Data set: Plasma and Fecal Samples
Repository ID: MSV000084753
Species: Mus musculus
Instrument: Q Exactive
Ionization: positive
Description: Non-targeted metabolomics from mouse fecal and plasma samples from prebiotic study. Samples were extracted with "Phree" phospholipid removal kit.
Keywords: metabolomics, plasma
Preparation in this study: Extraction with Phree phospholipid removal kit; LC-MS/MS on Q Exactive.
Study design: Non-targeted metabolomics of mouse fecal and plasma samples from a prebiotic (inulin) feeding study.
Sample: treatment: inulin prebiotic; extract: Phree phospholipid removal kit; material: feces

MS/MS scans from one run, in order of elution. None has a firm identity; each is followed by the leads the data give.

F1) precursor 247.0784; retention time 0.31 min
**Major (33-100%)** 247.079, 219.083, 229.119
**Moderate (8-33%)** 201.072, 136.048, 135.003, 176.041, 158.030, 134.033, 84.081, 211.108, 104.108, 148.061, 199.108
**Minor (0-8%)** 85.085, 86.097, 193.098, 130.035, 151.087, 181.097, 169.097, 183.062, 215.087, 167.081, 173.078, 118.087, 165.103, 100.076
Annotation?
Precursor loses CO to 219.083, CH2O2 to 201.072, CH2O2 + H2O to 183.062.

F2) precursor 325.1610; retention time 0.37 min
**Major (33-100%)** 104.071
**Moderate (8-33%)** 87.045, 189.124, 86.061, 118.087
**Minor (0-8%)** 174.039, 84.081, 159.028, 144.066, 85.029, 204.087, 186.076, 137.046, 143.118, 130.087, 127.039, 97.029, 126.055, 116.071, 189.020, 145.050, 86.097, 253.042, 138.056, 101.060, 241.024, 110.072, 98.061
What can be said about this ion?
Best ion formula, uncertain: C12H25N2O8+. Another ion of the same compound would help confirm this. (p = 0.77).
Peak formulas, by exact mass: m/z 84.081 C5H10N+ | m/z 85.029 C4H5O2+ | m/z 86.061 C4H8NO+ | m/z 87.045 C4H7O2+ | m/z 104.071 C4H10NO2+ | m/z 118.087 C5H12NO2+ | m/z 144.066 C6H10NO3+ | m/z 189.124 C8H17N2O3+ | m/z 204.087 C8H14NO5+

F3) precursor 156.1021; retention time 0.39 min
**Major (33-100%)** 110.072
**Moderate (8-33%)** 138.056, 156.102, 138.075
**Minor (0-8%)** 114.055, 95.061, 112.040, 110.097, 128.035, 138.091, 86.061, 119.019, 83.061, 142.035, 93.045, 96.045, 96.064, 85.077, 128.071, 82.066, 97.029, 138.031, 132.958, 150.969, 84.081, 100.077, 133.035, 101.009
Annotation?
The ion is C8H14NO2+. Another ion of the same compound would help confirm this.

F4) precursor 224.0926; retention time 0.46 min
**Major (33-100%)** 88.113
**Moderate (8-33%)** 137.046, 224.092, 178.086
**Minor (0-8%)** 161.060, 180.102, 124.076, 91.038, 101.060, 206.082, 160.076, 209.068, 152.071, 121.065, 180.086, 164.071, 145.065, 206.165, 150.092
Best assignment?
C11H14NO4+; most likely C11H13NO4 as [M+H]+. No structure assigned.

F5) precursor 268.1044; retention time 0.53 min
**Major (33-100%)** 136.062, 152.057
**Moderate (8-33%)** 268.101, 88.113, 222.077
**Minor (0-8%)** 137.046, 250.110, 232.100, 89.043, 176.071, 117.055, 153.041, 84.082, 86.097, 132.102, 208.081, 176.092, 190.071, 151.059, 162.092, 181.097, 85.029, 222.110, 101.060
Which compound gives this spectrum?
Tentatively Adenosine, Nc1ncnc2c1ncn2C1OC(CO)C(O)C1O (C10H13N5O4, [M+H]+). (p = 0.65).
Peak formulas, by exact mass: m/z 136.062 C5H6N5+ | m/z 137.046 C5H5N4O+ | m/z 152.057 C5H6N5O+
Candidates for C10H13N5O4 [M+H]+, with the chance of each: Adenosine, Nc1ncnc2c1ncn2C1OC(CO)C(O)C1O 65% | other 35%

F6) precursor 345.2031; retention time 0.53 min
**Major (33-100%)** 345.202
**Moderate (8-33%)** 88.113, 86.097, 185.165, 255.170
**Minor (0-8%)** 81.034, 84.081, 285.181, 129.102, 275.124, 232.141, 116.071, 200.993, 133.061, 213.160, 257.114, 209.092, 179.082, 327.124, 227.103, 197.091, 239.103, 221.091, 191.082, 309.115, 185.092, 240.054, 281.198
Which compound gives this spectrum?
Best ion formula, uncertain: C16H29N2O6+. This spectrum alone may not be enough to confirm it. (p = 0.70).
Peak formulas, by exact mass: m/z 81.034 C5H5O+ | m/z 84.081 C5H10N+ | m/z 86.097 C5H12N+ | m/z 88.113 C5H14N+ | m/z 116.071 C5H10NO2+ | m/z 129.102 C6H13N2O+ | m/z 133.061 C4H9N2O3+ | m/z 179.082 C9H11N2O2+ | m/z 185.092 C8H13N2O3+ | m/z 185.165 C10H21N2O+ | m/z 213.160 C11H21N2O2+ | m/z 227.103 C10H15N2O4+ | m/z 255.170 C13H23N2O3+ loss of C3H6O3 | m/z 257.114 C11H17N2O5+ loss of C5H12O | m/z 275.124 C11H19N2O6+ loss of C5H10 | m/z 285.181 C14H25N2O4+ loss of C2H4O2 | m/z 345.202 C16H29N2O6+ (precursor)

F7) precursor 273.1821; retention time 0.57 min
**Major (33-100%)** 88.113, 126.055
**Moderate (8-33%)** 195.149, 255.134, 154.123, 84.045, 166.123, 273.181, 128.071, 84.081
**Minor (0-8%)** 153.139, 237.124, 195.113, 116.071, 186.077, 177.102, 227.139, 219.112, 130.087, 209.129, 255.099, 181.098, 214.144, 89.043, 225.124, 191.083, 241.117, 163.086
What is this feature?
Best ion formula, uncertain: C13H25N2O4+. (p = 0.68).
Peak formulas, by exact mass: m/z 84.045 C4H6NO+ | m/z 84.081 C5H10N+ | m/z 88.113 C5H14N+ | m/z 116.071 C5H10NO2+ | m/z 126.055 C6H8NO2+ | m/z 128.071 C6H10NO2+ | m/z 130.087 C6H12NO2+ | m/z 153.139 C9H17N2+ | m/z 154.123 C9H16NO+ | m/z 166.123 C10H16NO+ | m/z 177.102 C10H13N2O+ loss of C3H12O3 | m/z 186.077 C8H12NO4+ loss of C5H13N | m/z 195.113 C10H15N2O2+ loss of C3H10O2 | m/z 195.149 C11H19N2O+ loss of C2H6O3 | m/z 227.139 C11H19N2O3+ loss of C2H6O | m/z 273.181 C13H25N2O4+ (precursor)

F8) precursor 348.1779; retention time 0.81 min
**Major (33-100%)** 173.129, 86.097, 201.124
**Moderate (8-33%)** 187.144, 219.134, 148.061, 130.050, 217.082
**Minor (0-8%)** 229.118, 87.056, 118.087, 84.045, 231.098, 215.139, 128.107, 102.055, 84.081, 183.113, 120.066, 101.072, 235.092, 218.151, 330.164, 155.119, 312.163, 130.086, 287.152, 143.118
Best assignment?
C14H26N3O7+; most likely C14H25N3O7 as [M+H]+. No structure assigned. Class: Polypeptides. (p = 0.98).
Peak formulas, by exact mass: m/z 84.045 C4H6NO+ | m/z 84.081 C5H10N+ | m/z 86.097 C5H12N+ | m/z 87.056 C3H7N2O+ | m/z 101.072 C4H9N2O+ | m/z 102.055 C4H8NO2+ | m/z 118.087 C5H12NO2+ | m/z 120.066 C4H10NO3+ | m/z 128.107 C7H14NO+ | m/z 130.050 C5H8NO3+ | m/z 148.061 C5H10NO4+ | m/z 173.129 C8H17N2O2+ | m/z 183.113 C9H15N2O2+ | m/z 187.144 C9H19N2O2+ | m/z 201.124 C9H17N2O3+ | m/z 215.139 C10H19N2O3+ | m/z 217.082 C8H13N2O5+ | m/z 218.151 C9H20N3O3+ | m/z 219.134 C9H19N2O4+ | m/z 229.118 C10H17N2O4+ | m/z 231.098 C9H15N2O5+ | m/z 235.092 C8H15N2O6+
Candidates for C14H25N3O7 [M+H]+, with the chance of each: Leu-Ser-Glu, CC(C)CC(N)C(=O)NC(CO)C(=O)NC(CCC(=O)O)C(=O)O 17% | other 83%

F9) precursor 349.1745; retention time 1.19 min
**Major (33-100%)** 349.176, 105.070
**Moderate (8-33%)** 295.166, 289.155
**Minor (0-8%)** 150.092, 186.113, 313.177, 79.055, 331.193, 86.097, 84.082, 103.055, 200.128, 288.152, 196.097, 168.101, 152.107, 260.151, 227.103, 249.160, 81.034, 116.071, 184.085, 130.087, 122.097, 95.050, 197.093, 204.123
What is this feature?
Fragments with one fitting formula: 150.092 C9H12NO+, 105.070 C8H9+.

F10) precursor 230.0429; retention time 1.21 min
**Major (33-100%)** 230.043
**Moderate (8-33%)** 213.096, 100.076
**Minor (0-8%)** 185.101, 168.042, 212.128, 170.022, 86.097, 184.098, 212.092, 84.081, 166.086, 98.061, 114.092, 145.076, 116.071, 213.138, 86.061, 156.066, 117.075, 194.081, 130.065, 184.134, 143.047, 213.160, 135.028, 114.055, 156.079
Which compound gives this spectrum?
The ion is C10H9NNaO4+. Another ion of the same compound would help confirm this.

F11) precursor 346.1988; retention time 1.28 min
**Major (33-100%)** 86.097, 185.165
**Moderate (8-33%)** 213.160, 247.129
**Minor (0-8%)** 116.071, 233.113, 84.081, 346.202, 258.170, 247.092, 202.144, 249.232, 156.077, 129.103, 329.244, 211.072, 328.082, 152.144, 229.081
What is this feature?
C15H28N3O6+; most likely C15H27N3O6 as [M+H]+. No structure assigned. Class: Polypeptides. (p = 1.00).
Peak formulas, by exact mass: m/z 86.097 C5H12N+ | m/z 116.071 C5H10NO2+ | m/z 185.165 C10H21N2O+ | m/z 213.160 C11H21N2O2+ | m/z 247.129 C10H19N2O5+ loss of C5H9NO
Candidates for C15H27N3O6 [M+H]+, with the chance of each: Leu-Val-Asp, CC(C)CC(N)C(=O)NC(C(=O)NC(CC(=O)O)C(=O)O)C(C)C 30% | Ile-Val-Asp, CCC(C)C(N)C(=O)NC(C(=O)NC(CC(=O)O)C(=O)O)C(C)C 10% | other 60%

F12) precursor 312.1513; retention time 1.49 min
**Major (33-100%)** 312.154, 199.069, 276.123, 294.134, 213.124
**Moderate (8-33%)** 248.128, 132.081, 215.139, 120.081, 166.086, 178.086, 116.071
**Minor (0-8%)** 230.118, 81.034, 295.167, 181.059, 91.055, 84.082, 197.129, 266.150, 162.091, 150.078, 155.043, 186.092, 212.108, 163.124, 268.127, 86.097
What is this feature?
Fragments with one fitting formula: 132.081 C9H10N+, 120.081 C8H10N+, 91.055 C7H7+, 84.082 C5H10N+, 81.034 C5H5O+.

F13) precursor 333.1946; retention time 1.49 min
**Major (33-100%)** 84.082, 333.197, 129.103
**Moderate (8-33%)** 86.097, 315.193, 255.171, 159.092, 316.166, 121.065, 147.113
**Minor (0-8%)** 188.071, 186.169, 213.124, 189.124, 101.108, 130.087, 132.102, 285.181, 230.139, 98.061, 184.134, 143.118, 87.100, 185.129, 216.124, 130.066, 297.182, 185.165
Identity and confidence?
Ranked ion formulas (unconfirmed): C14H29N4O3S+ 0.14; C16H30ClN2O3+ 0.08. Fragments with one fitting formula: 159.092 C10H11N2+, 147.113 C6H15N2O2+, 130.087 C6H12NO2+, 129.103 C6H13N2O+, 121.065 C8H9O+, 101.108 C5H13N2+, 86.097 C5H12N+, 84.082 C5H10N+.

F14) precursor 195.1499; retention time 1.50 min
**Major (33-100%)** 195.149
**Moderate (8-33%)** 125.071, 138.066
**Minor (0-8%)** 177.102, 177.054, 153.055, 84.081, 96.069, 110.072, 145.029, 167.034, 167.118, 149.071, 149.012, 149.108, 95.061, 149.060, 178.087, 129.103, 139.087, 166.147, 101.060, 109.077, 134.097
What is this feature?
Best ion formula, uncertain: C11H19N2O+. (p = 0.50).
Peak formulas, by exact mass: m/z 125.071 C6H9N2O+ loss of C5H10 | m/z 195.149 C11H19N2O+ (precursor)

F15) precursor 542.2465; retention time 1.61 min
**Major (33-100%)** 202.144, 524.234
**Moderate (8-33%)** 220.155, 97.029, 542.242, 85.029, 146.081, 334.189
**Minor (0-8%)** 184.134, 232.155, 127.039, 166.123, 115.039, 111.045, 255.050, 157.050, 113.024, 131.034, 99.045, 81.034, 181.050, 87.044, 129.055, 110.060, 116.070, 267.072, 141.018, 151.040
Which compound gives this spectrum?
C22H40NO14+; most likely C22H39NO14 as [M+H]+. No structure assigned. Class: Organooxygen compounds. (p = 0.84).
Peak formulas, by exact mass: m/z 85.029 C4H5O2+ | m/z 97.029 C5H5O2+ | m/z 111.045 C6H7O2+ | m/z 115.039 C5H7O3+ | m/z 127.039 C6H7O3+ | m/z 146.081 C6H12NO3+ | m/z 166.123 C10H16NO+ | m/z 184.134 C10H18NO2+ | m/z 202.144 C10H20NO3+ | m/z 220.155 C10H22NO4+ | m/z 232.155 C11H22NO4+ | m/z 255.050 C11H11O7+ | m/z 524.234 C22H38NO13+ loss of H2O | m/z 542.242 C22H40NO14+ (precursor)

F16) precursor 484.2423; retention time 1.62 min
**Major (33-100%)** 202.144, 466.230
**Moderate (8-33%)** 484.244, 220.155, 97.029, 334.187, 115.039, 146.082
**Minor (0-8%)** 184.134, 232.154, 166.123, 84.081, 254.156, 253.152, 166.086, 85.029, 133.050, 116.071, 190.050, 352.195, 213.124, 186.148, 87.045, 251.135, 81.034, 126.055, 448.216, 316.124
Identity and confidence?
Ranked ion formulas (unconfirmed): C24H35N3NaO6+ 0.10. Fragments with one fitting formula: 166.123 C10H16NO+, 146.082 C6H12NO3+, 115.039 C5H7O3+, 97.029 C5H5O2+, 84.081 C5H10N+.

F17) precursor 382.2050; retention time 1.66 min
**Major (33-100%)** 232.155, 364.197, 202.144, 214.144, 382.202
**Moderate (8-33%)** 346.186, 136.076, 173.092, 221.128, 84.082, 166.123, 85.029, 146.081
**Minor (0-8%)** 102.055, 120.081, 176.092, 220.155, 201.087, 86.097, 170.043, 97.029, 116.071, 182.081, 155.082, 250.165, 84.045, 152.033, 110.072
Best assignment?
C16H32NO9+; most likely C16H31NO9 as [M+H]+. No structure assigned. Class: Organooxygen compounds. (p = 0.88).
Peak formulas, by exact mass: m/z 84.082 C5H10N+ | m/z 85.029 C4H5O2+ | m/z 86.097 C5H12N+ | m/z 97.029 C5H5O2+ | m/z 102.055 C4H8NO2+ | m/z 116.071 C5H10NO2+ | m/z 120.081 C8H10N+ | m/z 136.076 C8H10NO+ | m/z 146.081 C6H12NO3+ | m/z 166.123 C10H16NO+ | m/z 176.092 C7H14NO4+ | m/z 202.144 C10H20NO3+ | m/z 214.144 C11H20NO3+ | m/z 220.155 C10H22NO4+ | m/z 232.155 C11H22NO4+ | m/z 346.186 C16H28NO7+ loss of 2 H2O | m/z 364.197 C16H30NO8+ loss of H2O

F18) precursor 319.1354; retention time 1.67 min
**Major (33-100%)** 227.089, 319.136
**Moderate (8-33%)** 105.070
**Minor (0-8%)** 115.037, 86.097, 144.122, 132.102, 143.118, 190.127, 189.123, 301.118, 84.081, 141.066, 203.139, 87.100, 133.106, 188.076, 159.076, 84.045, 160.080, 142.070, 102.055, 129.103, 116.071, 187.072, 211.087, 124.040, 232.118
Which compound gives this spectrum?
Fragments with one fitting formula: 105.070 C8H9+, 86.097 C5H12N+.

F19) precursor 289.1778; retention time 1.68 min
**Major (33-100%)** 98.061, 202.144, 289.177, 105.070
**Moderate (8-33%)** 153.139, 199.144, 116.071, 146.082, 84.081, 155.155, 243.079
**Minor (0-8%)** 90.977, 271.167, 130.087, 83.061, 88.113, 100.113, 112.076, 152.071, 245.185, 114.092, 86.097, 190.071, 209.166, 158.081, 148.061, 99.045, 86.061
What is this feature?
Best ion formula, uncertain: C13H25N2O5+. (p = 0.60).
Peak formulas, by exact mass: m/z 83.061 C4H7N2+ | m/z 84.081 C5H10N+ | m/z 86.061 C4H8NO+ | m/z 86.097 C5H12N+ | m/z 88.113 C5H14N+ | m/z 98.061 C5H8NO+ | m/z 99.045 C5H7O2+ | m/z 100.113 C6H14N+ | m/z 105.070 C8H9+ | m/z 112.076 C6H10NO+ | m/z 114.092 C6H12NO+ | m/z 116.071 C5H10NO2+ | m/z 130.087 C6H12NO2+ | m/z 146.082 C6H12NO3+ | m/z 148.061 C5H10NO4+ | m/z 152.071 C8H10NO2+ | m/z 153.139 C9H17N2+ | m/z 155.155 C9H19N2+ | m/z 158.081 C7H12NO3+ | m/z 190.071 C7H12NO5+ loss of C6H13N | m/z 199.144 C10H19N2O2+ loss of C3H6O3 | m/z 202.144 C10H20NO3+ loss of C3H5NO2 | m/z 271.167 C13H23N2O4+ loss of H2O | m/z 289.177 C13H25N2O5+ (precursor)
